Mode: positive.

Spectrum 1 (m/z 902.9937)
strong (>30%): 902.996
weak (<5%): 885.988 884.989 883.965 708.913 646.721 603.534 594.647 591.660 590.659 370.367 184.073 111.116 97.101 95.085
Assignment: Precursor loses H2O to 884.989. Fragments with one fitting formula: 111.116 C8H15+, 97.101 C7H13+, 95.085 C7H11+. Retention 74.7 min.

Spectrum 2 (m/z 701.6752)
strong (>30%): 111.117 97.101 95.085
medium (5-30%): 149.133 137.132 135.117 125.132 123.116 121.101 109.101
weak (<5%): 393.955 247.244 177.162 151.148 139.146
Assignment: Tentative formulas, best first: C47H89O3+ (72% of fragment height). If right, neutral C47H88O3, [M+H]+. Under C47H89O3+: assigned ions: 151.148 C11H19+, 149.133 C11H17+, 137.132 C10H17+, 135.117 C10H15+, 125.132 C9H17+, 123.116 C9H15+, 121.101 C9H13+, 111.117 C8H15+, 109.101 C8H13+, 97.101 C7H13+, 95.085 C7H11+. Retention 74.7 min.

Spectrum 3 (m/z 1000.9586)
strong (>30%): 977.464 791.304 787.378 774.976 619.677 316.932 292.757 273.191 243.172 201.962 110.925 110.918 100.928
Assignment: Tentative composition C65H126NO5+. This scan alone may not settle the call. Retention 74.8 min.

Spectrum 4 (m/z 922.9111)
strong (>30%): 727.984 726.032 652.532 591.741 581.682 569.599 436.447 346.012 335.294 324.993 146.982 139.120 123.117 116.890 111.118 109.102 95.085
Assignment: Tentative composition C59H120NO5+. Retention 74.9 min.

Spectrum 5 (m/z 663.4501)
strong (>30%): 607.390 [C38H56O4P+ (C4H8 lost)] 551.327 [C34H48O4P+] 495.265 [C30H40O4P+]
medium (5-30%): 663.452 [C42H64O4P+ (precursor)]
weak (<5%): 439.202 356.388
Assignment: [M+H]+ of C42H63O4P; best candidate, uncertain: Tris(2,4-di-tert-butylphenyl)phosphate, CC(C)(C)c1ccc(OP(=O)(Oc2ccc(C(C)(C)C)cc2C(C)(C)C)Oc2ccc(C(C)(C)C)cc2C(C)(C)C)c(C(C)(C)C)c1. Likely class: Organic phosphoric acids and derivatives. (p = 0.54). Retention 75.0 min.
Structure candidates for C42H63O4P [M+H]+, most likely first: 0.54 Tris(2,4-di-tert-butylphenyl)phosphate, CC(C)(C)c1ccc(OP(=O)(Oc2ccc(C(C)(C)C)cc2C(C)(C)C)Oc2ccc(C(C)(C)C)cc2C(C)(C)C)c(C(C)(C)C)c1; 0.04 tris(3,5-ditert-butylphenyl) phosphate, CC(C)(C)c1cc(OP(=O)(Oc2cc(C(C)(C)C)cc(C(C)(C)C)c2)Oc2cc(C(C)(C)C)cc(C(C)(C)C)c2)cc(C(C)(C)C)c1; 0.42 other

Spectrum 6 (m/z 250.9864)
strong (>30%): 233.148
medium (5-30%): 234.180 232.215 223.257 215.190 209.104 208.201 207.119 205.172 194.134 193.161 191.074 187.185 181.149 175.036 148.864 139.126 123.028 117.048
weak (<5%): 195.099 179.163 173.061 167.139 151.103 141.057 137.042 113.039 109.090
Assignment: Likely inorganic or metal-containing ion. This scan alone may not settle the call. (p = 0.78). Retention 75.1 min.

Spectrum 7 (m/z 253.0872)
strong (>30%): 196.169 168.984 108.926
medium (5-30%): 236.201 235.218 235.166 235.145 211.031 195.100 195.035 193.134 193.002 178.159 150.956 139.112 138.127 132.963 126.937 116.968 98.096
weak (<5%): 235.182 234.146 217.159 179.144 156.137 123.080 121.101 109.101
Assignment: Fragments with one fitting formula: 139.112 C9H15O+. Retention 75.2 min.

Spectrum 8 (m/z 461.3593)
strong (>30%): 461.362 [C29H49O4+ (precursor)] 149.023 [C8H5O3+]
medium (5-30%): 387.201 329.188 255.119 195.101 [C11H15O3+] 179.027 167.034 [C8H7O4+] 123.042 100.112 95.085 [C7H11+]
weak (<5%): 455.889 422.148 417.214 373.335 371.840 361.117 332.957 269.133 222.142 162.211 128.913
Assignment: C29H49O4+; most likely C29H48O4 as [M+H]+. No structure assigned. Likely class: Benzene and substituted derivatives. This scan alone may not settle the call. (p = 0.74). Retention 75.3 min.
Structure candidates for C29H48O4 [M+H]+, most likely first: 0.09 1-O-decyl 2-O-undecyl benzene-1,2-dicarboxylate, CCCCCCCCCCCOC(=O)c1ccccc1C(=O)OCCCCCCCCCC; 0.05 2-henicosoxycarbonylbenzoic acid, CCCCCCCCCCCCCCCCCCCCCOC(=O)c1ccccc1C(=O)O; 0.86 other

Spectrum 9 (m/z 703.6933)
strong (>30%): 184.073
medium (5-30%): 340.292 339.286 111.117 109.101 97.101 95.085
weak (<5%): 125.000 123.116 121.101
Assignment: Fragments with one fitting formula: 111.117 C8H15+, 109.101 C8H13+, 97.101 C7H13+, 95.085 C7H11+. Retention 75.4 min.

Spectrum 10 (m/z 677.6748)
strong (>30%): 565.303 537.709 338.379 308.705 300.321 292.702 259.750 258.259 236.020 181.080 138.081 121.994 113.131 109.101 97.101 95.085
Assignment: Tentative composition C45H89O3+. This scan alone may not settle the call. Retention 75.5 min.

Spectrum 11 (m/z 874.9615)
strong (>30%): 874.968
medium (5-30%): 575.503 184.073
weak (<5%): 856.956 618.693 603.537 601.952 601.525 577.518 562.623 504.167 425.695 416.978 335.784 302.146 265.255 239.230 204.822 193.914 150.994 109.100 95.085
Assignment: Precursor loses H2O to 856.956. Fragments with one fitting formula: 95.085 C7H11+. Retention 75.5 min.

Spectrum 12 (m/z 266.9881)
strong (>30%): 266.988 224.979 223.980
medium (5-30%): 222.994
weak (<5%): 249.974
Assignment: Likely inorganic or metal-containing ion. (p = 0.80). Retention 75.6 min.

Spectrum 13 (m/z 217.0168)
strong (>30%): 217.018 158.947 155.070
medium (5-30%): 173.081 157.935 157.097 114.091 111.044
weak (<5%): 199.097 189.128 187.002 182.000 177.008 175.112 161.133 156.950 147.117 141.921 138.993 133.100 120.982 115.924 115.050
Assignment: Fragments with one fitting formula: 111.044 C6H7O2+. Retention 75.9 min.

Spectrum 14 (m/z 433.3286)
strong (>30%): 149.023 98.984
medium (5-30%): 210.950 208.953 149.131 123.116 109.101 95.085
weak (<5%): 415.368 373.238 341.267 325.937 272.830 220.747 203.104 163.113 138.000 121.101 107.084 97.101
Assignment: Tentative composition C27H45O4+. Retention 75.9 min.

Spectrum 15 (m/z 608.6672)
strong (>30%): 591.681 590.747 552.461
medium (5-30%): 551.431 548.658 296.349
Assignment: Likely inorganic or metal-containing ion. (p = 0.80). Retention 76.1 min.

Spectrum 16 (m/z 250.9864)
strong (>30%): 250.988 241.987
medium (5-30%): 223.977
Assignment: Likely inorganic or metal-containing ion. (p = 0.80). Retention 76.2 min.

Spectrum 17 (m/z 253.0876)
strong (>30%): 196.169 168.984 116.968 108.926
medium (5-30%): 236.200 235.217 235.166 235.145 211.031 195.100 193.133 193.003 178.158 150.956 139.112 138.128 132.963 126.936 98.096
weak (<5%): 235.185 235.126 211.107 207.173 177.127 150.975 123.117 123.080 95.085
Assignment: Fragments with one fitting formula: 139.112 C9H15O+. Retention 76.4 min.

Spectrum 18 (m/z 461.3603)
strong (>30%): 461.356 149.023 [C8H5O3+]
medium (5-30%): 459.184 443.392 401.251 329.194 255.120 222.977 195.100 181.083 179.027 137.056 123.116 [C9H15+] 109.101 [C8H13+] 95.085 [C7H11+]
weak (<5%): 437.121 420.837 406.833 387.242 347.309 253.137 235.074 174.971 123.042 102.968
Assignment: Tentative composition C29H49O4+. This scan alone may not settle the call. (p = 0.79). Retention 76.4 min.

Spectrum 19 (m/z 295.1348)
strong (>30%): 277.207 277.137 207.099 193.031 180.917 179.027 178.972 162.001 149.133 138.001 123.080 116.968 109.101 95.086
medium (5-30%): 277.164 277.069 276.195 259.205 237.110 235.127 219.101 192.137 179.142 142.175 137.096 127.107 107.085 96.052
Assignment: Fragments with one fitting formula: 137.096 C9H13O+, 123.080 C8H11O+, 109.101 C8H13+, 107.085 C8H11+, 95.086 C7H11+. Retention 76.5 min.

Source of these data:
Source: Homo sapiens
MS platform: LTQ Orbitrap Velos
Study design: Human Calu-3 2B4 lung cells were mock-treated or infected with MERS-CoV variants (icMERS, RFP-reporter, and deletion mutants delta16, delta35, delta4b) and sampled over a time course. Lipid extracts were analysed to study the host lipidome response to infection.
Material: Calu-3 2B4 cells
Time: 18 hours
Method: lipidomics, positive mode
Treatment: MERS-CoV delta35 mutant infection
Study: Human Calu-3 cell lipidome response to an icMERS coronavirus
